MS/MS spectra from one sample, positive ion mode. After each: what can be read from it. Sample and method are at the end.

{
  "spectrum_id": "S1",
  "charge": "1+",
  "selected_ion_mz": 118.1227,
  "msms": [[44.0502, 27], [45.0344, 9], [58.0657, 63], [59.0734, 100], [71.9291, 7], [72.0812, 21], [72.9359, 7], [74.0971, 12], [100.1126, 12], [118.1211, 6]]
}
Tentatively N,N-Diethylethanolamine, CCN(CC)CCO (C6H15NO, [M+H]+). The call may need more than this one scan. (p = 0.55).
Ranked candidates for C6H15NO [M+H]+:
N,N-Diethylethanolamine, CCN(CC)CCO (55%)
something else (45%)
Annotated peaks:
44.0502 = C2H6N+ (loss of C4H10O)
58.0657 = C3H8N+ (loss of C3H8O)
72.0812 = C4H10N+ (loss of C2H6O)
74.0971 = C4H12N+ (loss of C2H4O)
100.1126 = C6H14N+ (loss of H2O)
118.1211 = C6H16NO+ (precursor)

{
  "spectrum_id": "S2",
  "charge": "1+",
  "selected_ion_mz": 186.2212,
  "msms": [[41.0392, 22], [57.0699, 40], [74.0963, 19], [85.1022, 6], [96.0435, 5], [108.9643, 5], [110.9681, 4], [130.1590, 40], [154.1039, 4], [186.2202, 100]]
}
Best ion formula, uncertain: C12H28N+. The call may need more than this one scan. (p = 0.84).
Annotated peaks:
41.0392 = C3H5+
57.0699 = C4H9+
74.0963 = C4H12N+
130.1590 = C8H20N+ (loss of C4H8)
186.2202 = C12H28N+ (precursor)

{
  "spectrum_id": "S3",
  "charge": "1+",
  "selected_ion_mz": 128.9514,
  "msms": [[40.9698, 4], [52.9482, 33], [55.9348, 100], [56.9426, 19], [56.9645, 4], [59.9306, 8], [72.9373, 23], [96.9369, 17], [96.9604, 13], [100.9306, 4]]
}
Reads as inorganic or metal-containing ion. (p = 0.80).

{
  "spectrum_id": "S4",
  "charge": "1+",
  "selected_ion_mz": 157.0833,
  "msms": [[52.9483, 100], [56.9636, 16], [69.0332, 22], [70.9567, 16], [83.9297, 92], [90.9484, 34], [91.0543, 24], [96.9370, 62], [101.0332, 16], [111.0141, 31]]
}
Formula: undetermined. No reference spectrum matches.

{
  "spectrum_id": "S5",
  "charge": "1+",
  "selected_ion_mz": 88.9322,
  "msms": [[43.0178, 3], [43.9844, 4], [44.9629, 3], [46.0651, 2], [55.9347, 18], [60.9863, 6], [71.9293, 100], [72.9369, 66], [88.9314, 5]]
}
Reads as inorganic or metal-containing ion. (p = 0.80).

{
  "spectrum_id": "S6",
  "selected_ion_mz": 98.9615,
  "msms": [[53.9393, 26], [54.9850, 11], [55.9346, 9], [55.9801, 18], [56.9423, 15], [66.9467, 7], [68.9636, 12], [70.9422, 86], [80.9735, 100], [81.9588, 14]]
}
Reads as inorganic or metal-containing ion. (p = 0.80).

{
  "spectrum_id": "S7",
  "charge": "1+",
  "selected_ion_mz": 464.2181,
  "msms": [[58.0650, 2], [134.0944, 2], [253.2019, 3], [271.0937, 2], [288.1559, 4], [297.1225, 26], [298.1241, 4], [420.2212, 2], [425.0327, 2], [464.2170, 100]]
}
Best ion formula, uncertain: C26H30N3O5+. (p = 0.80).
Annotated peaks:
58.0650 = C3H8N+
288.1559 = C12H22N3O5+
297.1225 = C17H17N2O3+
464.2170 = C26H30N3O5+ (precursor)

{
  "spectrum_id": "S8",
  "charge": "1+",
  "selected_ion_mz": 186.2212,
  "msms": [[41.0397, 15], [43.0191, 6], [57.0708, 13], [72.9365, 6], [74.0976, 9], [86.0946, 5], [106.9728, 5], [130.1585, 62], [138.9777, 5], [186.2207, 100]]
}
Best ion formula, uncertain: C12H28N+. The call may need more than this one scan. (p = 0.84).
Annotated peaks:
130.1585 = C8H20N+ (loss of C4H8)
186.2207 = C12H28N+ (precursor)

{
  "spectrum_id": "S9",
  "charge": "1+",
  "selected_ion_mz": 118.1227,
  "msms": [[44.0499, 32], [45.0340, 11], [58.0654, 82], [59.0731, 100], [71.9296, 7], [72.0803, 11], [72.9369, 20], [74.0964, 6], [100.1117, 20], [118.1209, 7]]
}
Likely N,N-Diethylethanolamine, CCN(CC)CCO (C6H15NO, [M+H]+). (p = 0.79).
Ranked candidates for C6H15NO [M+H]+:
N,N-Diethylethanolamine, CCN(CC)CCO (79%)
something else (21%)
Annotated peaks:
44.0499 = C2H6N+ (loss of C4H10O)
45.0340 = C2H5O+ (loss of C4H11N)
58.0654 = C3H8N+ (loss of C3H8O)
72.0803 = C4H10N+ (loss of C2H6O)
74.0964 = C4H12N+ (loss of C2H4O)
100.1117 = C6H14N+ (loss of H2O)
118.1209 = C6H16NO+ (precursor)

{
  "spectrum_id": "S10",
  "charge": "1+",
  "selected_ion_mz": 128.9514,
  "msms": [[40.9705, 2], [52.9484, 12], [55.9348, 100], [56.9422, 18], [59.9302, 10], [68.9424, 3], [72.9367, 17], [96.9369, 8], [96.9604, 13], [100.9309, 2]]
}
Reads as inorganic or metal-containing ion. (p = 0.80).

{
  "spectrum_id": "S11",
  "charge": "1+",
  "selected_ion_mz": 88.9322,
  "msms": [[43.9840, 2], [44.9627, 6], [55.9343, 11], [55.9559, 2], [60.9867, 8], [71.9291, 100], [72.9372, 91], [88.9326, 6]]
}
Reads as inorganic or metal-containing ion. (p = 0.80).

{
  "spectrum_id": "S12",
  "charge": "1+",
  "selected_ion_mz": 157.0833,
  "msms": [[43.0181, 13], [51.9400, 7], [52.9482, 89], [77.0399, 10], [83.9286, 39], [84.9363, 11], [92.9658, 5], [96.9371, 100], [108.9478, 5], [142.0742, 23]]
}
Reads as inorganic or metal-containing ion. (p = 0.80).

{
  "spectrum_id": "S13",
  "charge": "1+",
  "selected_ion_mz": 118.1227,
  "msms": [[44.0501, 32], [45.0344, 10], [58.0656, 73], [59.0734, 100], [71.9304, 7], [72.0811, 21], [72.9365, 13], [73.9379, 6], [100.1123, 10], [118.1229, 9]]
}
Likely N,N-Diethylethanolamine, CCN(CC)CCO (C6H15NO, [M+H]+). (p = 0.78).
Ranked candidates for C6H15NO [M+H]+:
N,N-Diethylethanolamine, CCN(CC)CCO (78%)
something else (22%)
Annotated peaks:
44.0501 = C2H6N+ (loss of C4H10O)
58.0656 = C3H8N+ (loss of C3H8O)
72.0811 = C4H10N+ (loss of C2H6O)
100.1123 = C6H14N+ (loss of H2O)
118.1229 = C6H16NO+ (precursor)

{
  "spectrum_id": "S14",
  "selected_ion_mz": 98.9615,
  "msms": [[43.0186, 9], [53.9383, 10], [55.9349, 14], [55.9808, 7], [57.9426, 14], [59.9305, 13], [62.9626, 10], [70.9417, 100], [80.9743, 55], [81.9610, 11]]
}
Reads as inorganic or metal-containing ion. (p = 0.80).

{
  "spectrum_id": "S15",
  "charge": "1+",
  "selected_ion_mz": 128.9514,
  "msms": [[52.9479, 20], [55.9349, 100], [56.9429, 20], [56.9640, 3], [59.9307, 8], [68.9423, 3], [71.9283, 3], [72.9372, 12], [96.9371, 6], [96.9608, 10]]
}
Reads as inorganic or metal-containing ion. (p = 0.80).

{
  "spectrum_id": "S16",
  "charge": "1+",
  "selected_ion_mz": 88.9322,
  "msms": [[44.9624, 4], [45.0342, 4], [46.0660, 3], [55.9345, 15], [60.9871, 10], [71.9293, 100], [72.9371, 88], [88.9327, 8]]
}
Reads as inorganic or metal-containing ion. (p = 0.80).

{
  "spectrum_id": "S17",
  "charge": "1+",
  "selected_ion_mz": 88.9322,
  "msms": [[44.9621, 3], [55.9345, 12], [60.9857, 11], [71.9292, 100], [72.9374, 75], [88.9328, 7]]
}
Reads as inorganic or metal-containing ion. (p = 0.80).

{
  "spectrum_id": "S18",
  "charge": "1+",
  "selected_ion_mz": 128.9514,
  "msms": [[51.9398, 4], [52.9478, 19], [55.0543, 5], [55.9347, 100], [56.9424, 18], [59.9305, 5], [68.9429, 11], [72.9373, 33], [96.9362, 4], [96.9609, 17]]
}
Reads as inorganic or metal-containing ion. (p = 0.80).

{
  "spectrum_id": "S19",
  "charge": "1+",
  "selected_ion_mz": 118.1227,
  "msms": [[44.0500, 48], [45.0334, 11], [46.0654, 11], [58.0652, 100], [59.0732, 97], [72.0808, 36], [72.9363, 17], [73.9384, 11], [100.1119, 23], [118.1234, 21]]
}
Likely N,N-Diethylethanolamine, CCN(CC)CCO (C6H15NO, [M+H]+). Likely class: Organonitrogen compounds. (p = 0.79).
Ranked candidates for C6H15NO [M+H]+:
N,N-Diethylethanolamine, CCN(CC)CCO (79%)
something else (21%)
Annotated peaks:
44.0500 = C2H6N+ (loss of C4H10O)
45.0334 = C2H5O+ (loss of C4H11N)
46.0654 = C2H8N+ (loss of C4H8O)
58.0652 = C3H8N+ (loss of C3H8O)
72.0808 = C4H10N+ (loss of C2H6O)
100.1119 = C6H14N+ (loss of H2O)
118.1234 = C6H16NO+ (precursor)

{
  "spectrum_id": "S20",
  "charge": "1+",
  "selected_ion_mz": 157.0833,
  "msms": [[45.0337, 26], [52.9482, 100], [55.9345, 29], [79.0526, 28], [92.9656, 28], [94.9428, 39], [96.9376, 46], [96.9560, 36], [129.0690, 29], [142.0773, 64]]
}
Low-mass fragments fit 45.0337 C2H5O+. Formula: undetermined. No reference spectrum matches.

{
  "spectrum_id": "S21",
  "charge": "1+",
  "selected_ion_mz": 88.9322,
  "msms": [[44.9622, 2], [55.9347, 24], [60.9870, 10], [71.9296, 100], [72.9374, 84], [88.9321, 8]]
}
Reads as inorganic or metal-containing ion. (p = 0.80).

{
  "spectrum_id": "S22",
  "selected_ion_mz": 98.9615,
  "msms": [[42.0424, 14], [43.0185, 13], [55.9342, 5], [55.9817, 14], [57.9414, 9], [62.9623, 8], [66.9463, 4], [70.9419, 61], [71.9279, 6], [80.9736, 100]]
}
Reads as inorganic or metal-containing ion. (p = 0.80).

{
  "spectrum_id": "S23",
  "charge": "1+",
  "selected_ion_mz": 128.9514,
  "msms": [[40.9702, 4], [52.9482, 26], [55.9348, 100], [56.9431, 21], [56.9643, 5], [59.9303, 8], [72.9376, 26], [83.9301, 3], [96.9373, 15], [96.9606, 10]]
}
Reads as inorganic or metal-containing ion. (p = 0.80).

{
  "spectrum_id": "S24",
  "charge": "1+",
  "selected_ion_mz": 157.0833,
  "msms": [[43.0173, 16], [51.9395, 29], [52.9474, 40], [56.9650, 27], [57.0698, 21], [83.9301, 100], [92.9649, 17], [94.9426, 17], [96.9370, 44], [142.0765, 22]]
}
Low-mass fragments fit 57.0698 C4H9+. Formula: undetermined. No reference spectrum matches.

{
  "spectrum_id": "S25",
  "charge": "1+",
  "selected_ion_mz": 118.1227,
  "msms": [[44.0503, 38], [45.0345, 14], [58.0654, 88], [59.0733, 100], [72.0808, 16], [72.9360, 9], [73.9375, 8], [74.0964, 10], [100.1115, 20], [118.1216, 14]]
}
Likely N,N-Diethylethanolamine, CCN(CC)CCO (C6H15NO, [M+H]+). Likely class: Organonitrogen compounds. (p = 0.79).
Ranked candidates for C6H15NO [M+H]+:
N,N-Diethylethanolamine, CCN(CC)CCO (79%)
something else (21%)
Annotated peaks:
44.0503 = C2H6N+ (loss of C4H10O)
58.0654 = C3H8N+ (loss of C3H8O)
72.0808 = C4H10N+ (loss of C2H6O)
74.0964 = C4H12N+ (loss of C2H4O)
100.1115 = C6H14N+ (loss of H2O)
118.1216 = C6H16NO+ (precursor)

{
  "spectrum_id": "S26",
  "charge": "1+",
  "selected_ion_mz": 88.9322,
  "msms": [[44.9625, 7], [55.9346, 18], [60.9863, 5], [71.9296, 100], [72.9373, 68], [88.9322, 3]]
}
Reads as inorganic or metal-containing ion. (p = 0.80).

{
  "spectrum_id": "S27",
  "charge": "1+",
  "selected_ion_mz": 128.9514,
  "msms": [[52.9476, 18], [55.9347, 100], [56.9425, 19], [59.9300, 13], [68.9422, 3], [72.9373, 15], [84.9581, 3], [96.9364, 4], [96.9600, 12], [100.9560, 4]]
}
Reads as inorganic or metal-containing ion. (p = 0.80).

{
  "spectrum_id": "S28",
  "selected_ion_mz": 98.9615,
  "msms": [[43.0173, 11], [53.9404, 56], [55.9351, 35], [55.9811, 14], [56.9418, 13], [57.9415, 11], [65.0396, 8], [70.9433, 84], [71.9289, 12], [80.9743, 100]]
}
Reads as inorganic or metal-containing ion. (p = 0.80).

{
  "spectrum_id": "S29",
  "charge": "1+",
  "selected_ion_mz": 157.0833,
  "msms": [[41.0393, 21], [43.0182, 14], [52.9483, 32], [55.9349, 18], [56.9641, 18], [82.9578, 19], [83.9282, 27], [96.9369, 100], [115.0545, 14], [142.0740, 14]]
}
Formula: undetermined. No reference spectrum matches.

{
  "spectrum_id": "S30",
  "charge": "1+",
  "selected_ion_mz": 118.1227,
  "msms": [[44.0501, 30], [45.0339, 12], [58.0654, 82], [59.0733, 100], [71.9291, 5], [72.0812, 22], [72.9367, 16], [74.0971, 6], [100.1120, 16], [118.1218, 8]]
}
Likely N,N-Diethylethanolamine, CCN(CC)CCO (C6H15NO, [M+H]+). (p = 0.79).
Ranked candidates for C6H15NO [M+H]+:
N,N-Diethylethanolamine, CCN(CC)CCO (79%)
something else (21%)
Annotated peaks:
44.0501 = C2H6N+ (loss of C4H10O)
45.0339 = C2H5O+ (loss of C4H11N)
58.0654 = C3H8N+ (loss of C3H8O)
72.0812 = C4H10N+ (loss of C2H6O)
74.0971 = C4H12N+ (loss of C2H4O)
100.1120 = C6H14N+ (loss of H2O)
118.1218 = C6H16NO+ (precursor)

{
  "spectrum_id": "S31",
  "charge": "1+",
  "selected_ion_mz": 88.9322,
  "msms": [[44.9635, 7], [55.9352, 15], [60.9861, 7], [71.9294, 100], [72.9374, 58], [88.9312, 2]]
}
Reads as inorganic or metal-containing ion. (p = 0.80).

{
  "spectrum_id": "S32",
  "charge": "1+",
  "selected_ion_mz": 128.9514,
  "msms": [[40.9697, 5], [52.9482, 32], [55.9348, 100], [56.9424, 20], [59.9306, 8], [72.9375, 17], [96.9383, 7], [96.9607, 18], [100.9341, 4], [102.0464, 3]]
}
Reads as inorganic or metal-containing ion. (p = 0.80).

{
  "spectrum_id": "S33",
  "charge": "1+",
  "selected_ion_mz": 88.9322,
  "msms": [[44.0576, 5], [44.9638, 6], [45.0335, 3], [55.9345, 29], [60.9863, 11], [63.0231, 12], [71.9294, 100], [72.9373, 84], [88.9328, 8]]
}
Reads as inorganic or metal-containing ion. (p = 0.80).

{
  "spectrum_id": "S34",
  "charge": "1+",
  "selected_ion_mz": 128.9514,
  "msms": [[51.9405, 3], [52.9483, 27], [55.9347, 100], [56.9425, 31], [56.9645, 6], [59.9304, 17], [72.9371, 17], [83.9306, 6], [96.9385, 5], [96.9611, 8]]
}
Reads as inorganic or metal-containing ion. (p = 0.80).

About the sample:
Species: Homo sapiens
Mass spectrometer: 6545 Q-TOF LC/MS
Title: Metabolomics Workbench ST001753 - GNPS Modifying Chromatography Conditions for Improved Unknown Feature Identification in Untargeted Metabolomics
Keywords: GNPS
Repository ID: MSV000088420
